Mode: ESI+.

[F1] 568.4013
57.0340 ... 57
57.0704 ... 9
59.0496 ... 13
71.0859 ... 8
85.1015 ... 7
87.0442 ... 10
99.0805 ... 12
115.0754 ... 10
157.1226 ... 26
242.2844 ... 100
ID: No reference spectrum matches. Formula candidates: C35H54NO5+ 0.53. Assuming C35H54NO5+: fragment formulas: 242.2844 C16H36N+, 157.1226 C9H17O2+, 115.0754 C6H11O2+, 99.0805 C6H11O+, 87.0442 C4H7O2+, 85.1015 C6H13+, 71.0859 C5H11+, 59.0496 C3H7O+, 57.0704 C4H9+, 57.0340 C3H5O+. tR 5.3 min.

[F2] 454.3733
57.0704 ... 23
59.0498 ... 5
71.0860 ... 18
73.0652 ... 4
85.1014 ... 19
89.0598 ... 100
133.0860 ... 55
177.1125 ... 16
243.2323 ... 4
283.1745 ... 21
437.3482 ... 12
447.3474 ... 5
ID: Tentatively CCCCCCCCCCCOCCOCCOCCOCCOCCOCCO or a related isomer (C23H48O7, [M+NH4]+). tR 5.3 min.
Fragment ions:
- 57.0704: C4H9+
- 59.0498: C3H7O+
- 71.0860: C5H11+
- 73.0652: C4H9O+
- 85.1014: C6H13+
- 89.0598: C4H9O2+
- 133.0860: C6H13O3+
- 177.1125: C8H17O4+
- 243.2323: C15H31O2+
- 283.1745: C12H27O7+
- 437.3482: C23H49O7+
Chance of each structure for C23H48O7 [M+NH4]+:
- CCCCCCCCCCCOCCOCCOCCOCCOCCOCCO 0.67
- other 0.33

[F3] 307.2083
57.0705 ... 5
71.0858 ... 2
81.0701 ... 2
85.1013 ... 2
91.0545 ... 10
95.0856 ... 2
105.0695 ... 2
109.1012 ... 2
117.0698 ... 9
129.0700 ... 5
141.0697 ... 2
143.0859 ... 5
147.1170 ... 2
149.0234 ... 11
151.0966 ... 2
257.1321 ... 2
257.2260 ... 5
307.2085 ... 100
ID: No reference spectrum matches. No confident formula. Small ions: 147.1170 C11H15+, 117.0698 C9H9+, 109.1012 C8H13+, 105.0695 C8H9+, 95.0856 C7H11+, 91.0545 C7H7+, 85.1013 C6H13+, 81.0701 C6H9+, 71.0858 C5H11+, 57.0705 C4H9+. tR 5.3 min.

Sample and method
Source: Homo sapiens
MS platform: Q Exactive
Run details: run type: standard; method: C18 positive ESI, Q Exactive; material: standard mix of compounds
Data set: Amerindians UrbanizationGradient
MassIVE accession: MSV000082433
